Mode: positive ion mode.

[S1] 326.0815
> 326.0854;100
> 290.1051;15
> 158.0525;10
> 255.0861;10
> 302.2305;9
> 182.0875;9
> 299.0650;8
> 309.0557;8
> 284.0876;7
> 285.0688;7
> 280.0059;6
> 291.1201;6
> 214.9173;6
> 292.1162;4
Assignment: Ion formula probably C18H14ClFN3+. A better scan would help confirm this. Retention time: 184 s.

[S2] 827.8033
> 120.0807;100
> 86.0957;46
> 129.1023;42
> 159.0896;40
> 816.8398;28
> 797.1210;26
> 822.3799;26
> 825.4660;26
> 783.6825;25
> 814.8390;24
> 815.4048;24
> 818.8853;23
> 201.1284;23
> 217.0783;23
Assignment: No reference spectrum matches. No confident formula. By mass alone: 86.0957 C5H12N+. Retention time: 215 s.

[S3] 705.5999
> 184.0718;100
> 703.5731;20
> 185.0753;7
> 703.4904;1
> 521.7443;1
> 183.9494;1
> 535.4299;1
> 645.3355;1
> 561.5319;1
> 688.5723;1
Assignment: Composition C39H82N2O6P+; not identified further. Class: Sphingolipids. Retention time: 339 s.
Assigned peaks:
  184.0718 C5H15NO4P+

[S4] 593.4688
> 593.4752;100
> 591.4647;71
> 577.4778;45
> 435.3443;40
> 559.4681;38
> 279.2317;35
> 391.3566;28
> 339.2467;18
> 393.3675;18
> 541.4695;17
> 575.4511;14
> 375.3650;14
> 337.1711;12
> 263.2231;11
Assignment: Ion formula probably C34H66NaO6+. This ion alone may not settle the call. Retention time: 349 s.

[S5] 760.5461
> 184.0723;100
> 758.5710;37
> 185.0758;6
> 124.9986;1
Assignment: Ion formula probably C41H79NO9P+. Retention time: 364 s.
Assigned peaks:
  184.0723 C5H15NO4P+

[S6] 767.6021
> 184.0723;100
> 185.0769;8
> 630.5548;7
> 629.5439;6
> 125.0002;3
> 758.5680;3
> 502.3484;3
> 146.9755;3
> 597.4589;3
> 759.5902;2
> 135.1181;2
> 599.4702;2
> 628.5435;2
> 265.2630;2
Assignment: Ion formula probably C44H84N2O6P+. Retention time: 366 s.
Assigned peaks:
  184.0723 C5H15NO4P+
  630.5548 C37H77NO4P+

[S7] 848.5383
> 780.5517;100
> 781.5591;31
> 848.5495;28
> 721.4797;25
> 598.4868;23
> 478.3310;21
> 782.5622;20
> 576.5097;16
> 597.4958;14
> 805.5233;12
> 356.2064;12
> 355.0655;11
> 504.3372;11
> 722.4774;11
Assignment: Ion formula probably C45H80NNaO10P+. This ion alone may not settle the call. Retention time: 374 s.

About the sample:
Source: Homo sapiens
Acquired on: maXis
Preparation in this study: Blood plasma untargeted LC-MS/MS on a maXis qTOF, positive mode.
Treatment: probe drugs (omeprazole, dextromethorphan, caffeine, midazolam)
Material: blood plasma
Clinical group: after antibiotics
Time: 060 min after dosing
Method: LC-MS/MS positive mode maXis
Title: INN - Drug Metabolism Blood
Accession: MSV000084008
